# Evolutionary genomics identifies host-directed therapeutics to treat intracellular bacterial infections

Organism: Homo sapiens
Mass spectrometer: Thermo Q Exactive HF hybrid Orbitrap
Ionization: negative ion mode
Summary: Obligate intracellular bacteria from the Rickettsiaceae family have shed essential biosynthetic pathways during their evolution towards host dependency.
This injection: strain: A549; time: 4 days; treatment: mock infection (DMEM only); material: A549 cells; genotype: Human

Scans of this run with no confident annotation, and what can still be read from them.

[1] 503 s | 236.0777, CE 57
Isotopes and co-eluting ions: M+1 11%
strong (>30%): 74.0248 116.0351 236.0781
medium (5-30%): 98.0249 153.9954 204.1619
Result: Mass differences fit C6H10O5 to 74.0248. Peaks explained: 116.0351 C4H6NO3-, 74.0248 C2H4NO2-. Likely formula C8H15NO7 ([M-H]-, ion C8H14NO7-). (p = 0.86).
Candidates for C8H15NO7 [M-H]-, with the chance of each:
  0.30 N-acetyl-glucosaminic acid, CC(=O)NC(C(=O)O)C(O)C(O)C(O)CO
  0.11 O=C(CO)NC1C(O)OC(CO)C(O)C1O
  0.10 Fructosyl-glycine, O=C(O)CNCC(=O)C(O)C(O)C(O)CO
  0.08 O=C(O)CNC1OC(CO)C(O)C(O)C1O
  0.41 something else

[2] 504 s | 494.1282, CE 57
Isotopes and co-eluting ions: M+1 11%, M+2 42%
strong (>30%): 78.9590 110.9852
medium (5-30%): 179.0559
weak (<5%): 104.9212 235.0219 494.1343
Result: Candidate ion formulas, none certain: C15H29NO15P- (score 0.88, explains 93%). Assuming C15H29NO15P-: peaks explained: 110.9852 CH4O4P-, 78.9590 O3P-. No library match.

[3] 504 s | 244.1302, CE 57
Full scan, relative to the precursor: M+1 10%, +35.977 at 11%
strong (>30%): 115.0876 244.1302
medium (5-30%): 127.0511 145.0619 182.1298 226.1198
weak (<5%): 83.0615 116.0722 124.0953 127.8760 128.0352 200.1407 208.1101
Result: Mass differences fit H2O to 226.1198, 2 H2O to 208.1101, CO2 to 200.1407, C5H7NO3 to 115.0876. Fragments: 226.1198 C10H16N3O3-, 200.1407 C9H18N3O2-, 182.1298 C9H16N3O-, 145.0619 C5H9N2O3-, 127.0511 C5H7N2O2-, 115.0876 C5H11N2O-. Tentatively H-Val-Gln-OH, CC(C)C(N)C(=O)NC(CCC(N)=O)C(=O)O or a related isomer (C10H19N3O4, [M-H]-). Class: Carboxylic acids and derivatives. (p = 0.68).
Candidates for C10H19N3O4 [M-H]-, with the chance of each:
  0.68 H-Val-Gln-OH, CC(C)C(N)C(=O)NC(CCC(N)=O)C(=O)O
  0.32 something else
